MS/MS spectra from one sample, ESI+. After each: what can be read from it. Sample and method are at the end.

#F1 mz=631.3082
105.070	0.037
145.101	0.033
183.063	0.102 (C7H12NaO4+)
223.094	0.027
271.130	0.039
283.115	1.000 (C12H20NaO6+)
284.118	0.022
371.183	0.207 (C20H28NaO5+)
431.204	0.123 (C22H32NaO7+)
631.309	0.110 (C32H48NaO11+ (precursor))
Assignment: Best ion formula, uncertain: C32H48NaO11+. Confidence 0.60. CE 27.5.

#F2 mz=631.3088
79.055	0.051 (C6H7+)
91.055	0.088 (C7H7+)
93.070	0.066 (C7H9+)
95.050	0.067 (C6H7O+)
105.070	0.075 (C8H9+)
117.070	0.041 (C9H9+)
119.086	0.040 (C9H11+)
131.086	0.042 (C10H11+)
145.101	0.047 (C11H13+)
173.096	0.051 (C12H13O+)
223.094	0.107 (C10H16NaO4+)
313.141	0.234 (C17H22NaO4+)
323.146	0.113 (C15H24NaO6+)
431.204	1.000 (C22H32NaO7+)
Assignment: Best ion formula, uncertain: C32H48NaO11+. Confidence 0.58. CE 27.5.

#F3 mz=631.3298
81.070	0.006
83.050	0.009
91.055	0.008
159.117	0.006
383.276	0.049 (C20H40NaO5+)
411.274	0.006
527.319	0.016 (C26H48NaO9+)
545.329	0.114 (C26H50NaO10+)
546.333	0.008
569.328	0.016
587.340	0.273 (C28H52NaO11+)
588.341	0.019
613.320	0.019 (C29H50NaO12+)
631.330	1.000 (C29H52NaO13+ (precursor))
Assignment: C29H52NaO13+; most likely C29H52O13 as [M+Na]+. No structure assigned. Confidence 0.82. CE 27.5.
